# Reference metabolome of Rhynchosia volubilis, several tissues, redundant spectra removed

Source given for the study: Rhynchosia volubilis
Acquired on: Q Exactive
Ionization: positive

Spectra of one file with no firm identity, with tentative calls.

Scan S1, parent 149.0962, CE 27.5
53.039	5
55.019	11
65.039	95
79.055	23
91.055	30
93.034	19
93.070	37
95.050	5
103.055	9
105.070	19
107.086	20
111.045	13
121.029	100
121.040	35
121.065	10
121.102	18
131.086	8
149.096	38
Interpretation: Composition C10H13O+; not identified further. Confidence 1.00.
Annotated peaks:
  m/z 149.096 precursor
  m/z 131.086 C10H11+ (H2O lost)
  m/z 121.102 C9H13+ (CO lost)
  m/z 121.065 C8H9O+ (C2H4 lost)
  m/z 107.086 C8H11+ (C2H2O lost)
  m/z 105.070 C8H9+ (C2H4O lost)
  m/z 103.055 C8H7+ (C2H6O lost)
  m/z 95.050 C6H7O+ (C4H6 lost)
  m/z 93.070 C7H9+ (C3H4O lost)
  m/z 93.034 C6H5O+ (C4H8 lost)
  m/z 91.055 C7H7+ (C3H6O lost)
  m/z 79.055 C6H7+ (C4H6O lost)
  m/z 65.039 C5H5+ (C5H8O lost)
  m/z 55.019 C3H3O+ (C7H10 lost)
  m/z 53.039 C4H5+ (C6H8O lost)

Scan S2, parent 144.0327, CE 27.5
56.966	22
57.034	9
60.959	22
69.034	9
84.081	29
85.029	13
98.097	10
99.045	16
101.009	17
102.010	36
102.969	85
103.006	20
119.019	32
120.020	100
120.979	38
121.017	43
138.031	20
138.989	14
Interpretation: Unknown.

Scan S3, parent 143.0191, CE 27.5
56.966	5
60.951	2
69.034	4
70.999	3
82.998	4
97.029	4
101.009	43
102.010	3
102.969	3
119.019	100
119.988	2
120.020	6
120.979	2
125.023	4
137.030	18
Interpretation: Likely magnesium adduct ion: MgC4H7O4+. Confidence 0.52.

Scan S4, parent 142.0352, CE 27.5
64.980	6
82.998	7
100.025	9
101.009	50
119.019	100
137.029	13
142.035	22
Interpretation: Likely magnesium adduct ion: MgC4H8NO3+. Confidence 0.95.

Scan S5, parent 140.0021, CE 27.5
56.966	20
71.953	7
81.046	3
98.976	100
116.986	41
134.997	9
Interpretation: Likely inorganic or metal-containing ion. Confidence 0.80.

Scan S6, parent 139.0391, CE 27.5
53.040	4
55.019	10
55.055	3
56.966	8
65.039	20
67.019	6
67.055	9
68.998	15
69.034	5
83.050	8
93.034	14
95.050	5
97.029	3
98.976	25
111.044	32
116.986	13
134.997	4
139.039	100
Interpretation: Ion C7H7O3+, likely [M+H]+ of C7H6O3; structure open. Confidence 0.80.
Chance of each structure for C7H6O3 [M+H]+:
  3,6-dihydroxycyclohepta-2,4,6-trien-1-one, O=c1cc(O)ccc(O)c1: 0.28
  2-hydroxy-5-methylcyclohexa-2,5-diene-1,4-dione, CC1=CC(=O)C(O)=CC1=O: 0.09
  none of these: 0.63
Annotated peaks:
  m/z 139.039 precursor
  m/z 111.044 C6H7O2+ (CO lost)
  m/z 97.029 C5H5O2+ (C2H2O lost)
  m/z 95.050 C6H7O+ (CO2 lost)
  m/z 93.034 C6H5O+ (CH2O2 lost)
  m/z 83.050 C5H7O+ (C2O2 lost)
  m/z 69.034 C4H5O+ (C3H2O2 lost)
  m/z 68.998 C3HO2+ (C4H6O lost)
  m/z 67.055 C5H7+ (C2O3 lost)
  m/z 67.019 C4H3O+ (C3H4O2 lost)
  m/z 65.039 C5H5+ (C2H2O3 lost)
  m/z 55.055 C4H7+ (C3O3 lost)
  m/z 55.019 C3H3O+ (C4H4O2 lost)
  m/z 53.040 C4H5+ (C3H2O3 lost)

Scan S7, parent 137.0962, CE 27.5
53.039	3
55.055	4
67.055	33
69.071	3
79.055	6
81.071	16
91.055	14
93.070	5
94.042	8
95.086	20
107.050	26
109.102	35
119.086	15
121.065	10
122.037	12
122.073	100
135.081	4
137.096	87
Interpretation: Ion C9H13O+, likely [M+H]+ of C9H12O; structure open. Confidence 0.89.
Chance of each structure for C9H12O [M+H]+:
  2,4,4-trimethylcyclohexa-2,5-dien-1-one, CC1=CC(C)(C)C=CC1=O: 0.22
  2,3,6-Trimethylphenol, Cc1ccc(C)c(O)c1C: 0.15
  2,3,5-trimethylphenol, Cc1cc(C)c(C)c(O)c1: 0.09
  2,3,4-trimethylcyclohexa-2,5-dien-1-one, CC1=C(C)C(C)C=CC1=O: 0.06
  3,4,5-trimethylphenol, Cc1cc(O)cc(C)c1C: 0.06
  none of these: 0.42
Annotated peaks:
  m/z 137.096 precursor
  m/z 122.073 C8H10O+•
  m/z 121.065 C8H9O+ (CH4 lost)
  m/z 119.086 C9H11+ (H2O lost)
  m/z 109.102 C8H13+ (CO lost)
  m/z 107.050 C7H7O+ (C2H6 lost)
  m/z 95.086 C7H11+ (C2H2O lost)
  m/z 93.070 C7H9+ (C2H4O lost)
  m/z 91.055 C7H7+ (C2H6O lost)
  m/z 81.071 C6H9+ (C3H4O lost)
  m/z 79.055 C6H7+ (C3H6O lost)
  m/z 67.055 C5H7+ (C4H6O lost)

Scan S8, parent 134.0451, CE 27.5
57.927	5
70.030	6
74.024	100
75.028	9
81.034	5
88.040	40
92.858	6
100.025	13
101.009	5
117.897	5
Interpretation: Tentatively Aspartic acid, NC(CC(=O)O)C(=O)O (C4H7NO4, [M+H]+). This spectrum alone may not be enough to confirm it. Confidence 0.63.
Chance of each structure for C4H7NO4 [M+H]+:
  Aspartic acid, NC(CC(=O)O)C(=O)O: 0.63
  none of these: 0.37
Annotated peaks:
  m/z 88.040 C3H6NO2+ (CH2O2 lost)
  m/z 74.024 C2H4NO2+ (C2H4O2 lost)
  m/z 70.030 C3H4NO+ (CH2O2 + H2O lost)

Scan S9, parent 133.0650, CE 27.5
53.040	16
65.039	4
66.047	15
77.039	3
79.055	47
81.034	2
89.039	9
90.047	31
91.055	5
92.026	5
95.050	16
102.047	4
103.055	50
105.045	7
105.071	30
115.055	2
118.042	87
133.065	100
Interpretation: Ion C9H9O+, likely [M+H]+ of C9H8O; structure open. Class: Phenol ethers. Confidence 0.89.
Chance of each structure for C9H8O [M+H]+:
  1-Eth-1-ynyl-4-methoxybenzene, C#Cc1ccc(OC)cc1: 0.26
  1-ethynyl-3-methoxybenzene, C#Cc1cccc(OC)c1: 0.05
  COc1cc2cc(c1)C=C2 (in silico): 0.03
  none of these: 0.66
Annotated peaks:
  m/z 133.065 precursor
  m/z 118.042 C8H6O+•
  m/z 105.071 C8H9+ (CO lost)
  m/z 103.055 C8H7+ (CH2O lost)
  m/z 95.050 C6H7O+ (C3H2 lost)
  m/z 91.055 C7H7+ (C2H2O lost)
  m/z 90.047 C7H6+•
  m/z 89.039 C7H5+ (C2H4O lost)
  m/z 79.055 C6H7+ (C3H2O lost)
  m/z 65.039 C5H5+ (C4H4O lost)
  m/z 53.040 C4H5+ (C5H4O lost)

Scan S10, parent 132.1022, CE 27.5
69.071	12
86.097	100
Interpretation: Tentatively Isoleucine, CCC(C)C(N)C(=O)O or a related isomer (C6H13NO2, [M+H]+). Class: Carboxylic acids and derivatives. Confidence 0.53.
Chance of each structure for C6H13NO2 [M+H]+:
  Isoleucine, CCC(C)C(N)C(=O)O: 0.53
  Leucine, CC(C)CC(N)C(=O)O: 0.09
  Norleucine, CCCCC(N)C(=O)O: 0.03
  none of these: 0.35
Annotated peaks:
  m/z 86.097 C5H12N+ (CH2O2 lost)
  m/z 69.071 C5H9+ (CH5NO2 lost)

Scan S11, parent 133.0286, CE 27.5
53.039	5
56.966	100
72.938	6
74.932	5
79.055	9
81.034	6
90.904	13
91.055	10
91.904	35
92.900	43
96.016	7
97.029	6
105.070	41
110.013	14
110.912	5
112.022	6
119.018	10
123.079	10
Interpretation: No annotation.

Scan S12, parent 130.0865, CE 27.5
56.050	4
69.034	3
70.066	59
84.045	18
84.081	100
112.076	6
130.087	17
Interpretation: Tentatively Pipecolic acid, O=C(O)C1CCCCN1 (C6H11NO2, [M+H]+). Class: Carboxylic acids and derivatives. Confidence 0.60.
Chance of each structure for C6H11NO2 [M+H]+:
  Pipecolic acid, O=C(O)C1CCCCN1: 0.60
  none of these: 0.40
Annotated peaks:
  m/z 130.087 precursor
  m/z 112.076 C6H10NO+ (H2O lost)
  m/z 84.081 C5H10N+ (CH2O2 lost)
  m/z 84.045 C4H6NO+ (C2H6O lost)
  m/z 70.066 C4H8N+ (C2H4O2 lost)
  m/z 56.050 C3H6N+ (C3H6O2 lost)

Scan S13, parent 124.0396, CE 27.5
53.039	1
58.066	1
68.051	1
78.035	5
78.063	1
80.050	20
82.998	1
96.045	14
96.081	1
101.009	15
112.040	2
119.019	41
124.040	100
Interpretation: [M+H]+ of C6H5NO2, probably nicotinic acid, O=C(O)c1cccnc1.

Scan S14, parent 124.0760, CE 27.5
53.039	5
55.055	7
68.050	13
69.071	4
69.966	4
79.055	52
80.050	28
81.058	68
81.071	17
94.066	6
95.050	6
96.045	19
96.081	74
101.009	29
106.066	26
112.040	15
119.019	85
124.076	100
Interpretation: Composition C7H10NO+; not identified further. Confidence 0.99.
Annotated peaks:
  m/z 124.076 precursor
  m/z 106.066 C7H8N+ (H2O lost)
  m/z 96.081 C6H10N+ (CO lost)
  m/z 96.045 C5H6NO+ (C2H4 lost)
  m/z 95.050 C6H7O+ (CH3N lost)
  m/z 94.066 C6H8N+ (CH2O lost)
  m/z 81.071 C6H9+ (HNCO lost)
  m/z 80.050 C5H6N+ (C2H4O lost)
  m/z 79.055 C6H7+ (CH3NO lost)
  m/z 69.071 C5H9+ (C2HNO lost)
  m/z 68.050 C4H6N+ (C3H4O lost)
  m/z 55.055 C4H7+ (C3H3NO lost)
  m/z 53.039 C4H5+ (C3H5NO lost)

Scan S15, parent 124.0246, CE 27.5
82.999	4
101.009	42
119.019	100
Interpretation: Likely magnesium adduct ion: MgC4H6NO2+. Confidence 0.91.

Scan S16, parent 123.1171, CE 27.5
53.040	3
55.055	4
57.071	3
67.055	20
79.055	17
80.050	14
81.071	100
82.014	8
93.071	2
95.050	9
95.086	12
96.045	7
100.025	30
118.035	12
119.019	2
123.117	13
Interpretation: Tentative composition C9H15+. This spectrum alone may not be enough to confirm it. Confidence 0.64.
Annotated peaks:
  m/z 123.117 precursor
  m/z 95.086 C7H11+ (C2H4 lost)
  m/z 81.071 C6H9+ (C3H6 lost)
  m/z 79.055 C6H7+ (C3H8 lost)
  m/z 67.055 C5H7+ (C4H8 lost)
  m/z 55.055 C4H7+ (C5H8 lost)

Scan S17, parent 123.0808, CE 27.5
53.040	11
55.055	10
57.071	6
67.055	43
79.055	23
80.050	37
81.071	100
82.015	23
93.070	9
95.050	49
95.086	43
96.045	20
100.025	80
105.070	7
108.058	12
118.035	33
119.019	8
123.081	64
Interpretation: Tentative composition C8H11O+. This spectrum alone may not be enough to confirm it. Confidence 0.67.
Annotated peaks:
  m/z 123.081 precursor
  m/z 108.058 C7H8O+•
  m/z 105.070 C8H9+ (H2O lost)
  m/z 95.086 C7H11+ (CO lost)
  m/z 95.050 C6H7O+ (C2H4 lost)
  m/z 93.070 C7H9+ (CH2O lost)
  m/z 81.071 C6H9+ (C2H2O lost)
  m/z 79.055 C6H7+ (C2H4O lost)
  m/z 67.055 C5H7+ (C3H4O lost)
  m/z 57.071 C4H9+ (C4H2O lost)
  m/z 55.055 C4H7+ (C4H4O lost)
  m/z 53.040 C4H5+ (C4H6O lost)

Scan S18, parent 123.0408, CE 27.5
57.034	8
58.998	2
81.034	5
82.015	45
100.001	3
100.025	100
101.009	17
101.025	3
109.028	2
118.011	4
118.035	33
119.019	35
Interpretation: Likely magnesium adduct ion: MgC4H7N2O+. Confidence 0.82.

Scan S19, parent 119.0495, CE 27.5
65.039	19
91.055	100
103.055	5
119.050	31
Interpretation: Composition C8H7O+; not identified further. Confidence 1.00.
Chance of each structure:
  Phenylacetic acid, O=C(O)Cc1ccccc1 as [M+H-H2O]+: 0.30
  4-ethenylidenecyclohexa-2,5-dien-1-one, C=C=C1C=CC(=O)C=C1 as [M+H]+: 0.04
  none of these: 0.66
Annotated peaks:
  m/z 119.050 precursor
  m/z 91.055 C7H7+ (CO lost)
  m/z 65.039 C5H5+ (C3H2O lost)

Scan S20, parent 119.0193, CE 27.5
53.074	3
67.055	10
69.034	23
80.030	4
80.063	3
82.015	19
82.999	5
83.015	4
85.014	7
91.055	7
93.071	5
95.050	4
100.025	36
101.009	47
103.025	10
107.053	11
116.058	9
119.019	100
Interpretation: Likely magnesium adduct ion: MgC2H7O4+. Confidence 0.61.

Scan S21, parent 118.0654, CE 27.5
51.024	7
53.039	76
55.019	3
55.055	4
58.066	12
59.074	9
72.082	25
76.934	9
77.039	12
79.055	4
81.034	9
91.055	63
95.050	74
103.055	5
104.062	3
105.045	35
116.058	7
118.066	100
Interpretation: Tentative composition C8H8N+.

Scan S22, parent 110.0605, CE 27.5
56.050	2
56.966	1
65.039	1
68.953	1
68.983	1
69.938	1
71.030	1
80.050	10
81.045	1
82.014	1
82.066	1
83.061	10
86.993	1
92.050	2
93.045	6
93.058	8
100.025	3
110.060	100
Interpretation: Tentatively 3-pyridinemethanol, OCc1cccnc1 (C6H7NO, [M+H]+). This spectrum alone may not be enough to confirm it. Confidence 0.54.
Chance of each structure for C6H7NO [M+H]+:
  3-pyridinemethanol, OCc1cccnc1: 0.54
  pyridin-1-ium-1-ylmethanolate, [O-]C[n+]1ccccc1: 0.03
  none of these: 0.43
Annotated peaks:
  m/z 110.060 precursor
  m/z 93.058 C6H7N+•
  m/z 92.050 C6H6N+ (H2O lost)
  m/z 82.066 C5H8N+ (CO lost)
  m/z 80.050 C5H6N+ (CH2O lost)
  m/z 65.039 C5H5+ (CH3NO lost)
  m/z 56.050 C3H6N+ (C3H2O lost)

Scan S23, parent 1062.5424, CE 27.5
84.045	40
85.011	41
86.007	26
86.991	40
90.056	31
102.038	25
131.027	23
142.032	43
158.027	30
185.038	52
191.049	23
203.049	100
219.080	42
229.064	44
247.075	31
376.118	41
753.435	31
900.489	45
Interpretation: Precursor loses C6H10O5 to 900.489. Fragments with one fitting formula: 90.056 C3H8NO2+.

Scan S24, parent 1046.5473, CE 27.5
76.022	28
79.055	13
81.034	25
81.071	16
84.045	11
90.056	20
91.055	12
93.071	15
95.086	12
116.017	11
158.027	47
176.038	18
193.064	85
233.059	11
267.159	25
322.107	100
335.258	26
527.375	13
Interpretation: Fragments with one fitting formula: 95.086 C7H11+, 91.055 C7H7+.

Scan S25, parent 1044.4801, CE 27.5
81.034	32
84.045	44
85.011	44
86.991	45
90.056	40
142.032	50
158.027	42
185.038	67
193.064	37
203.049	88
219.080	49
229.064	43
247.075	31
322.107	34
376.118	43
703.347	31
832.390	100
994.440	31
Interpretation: Unassigned.
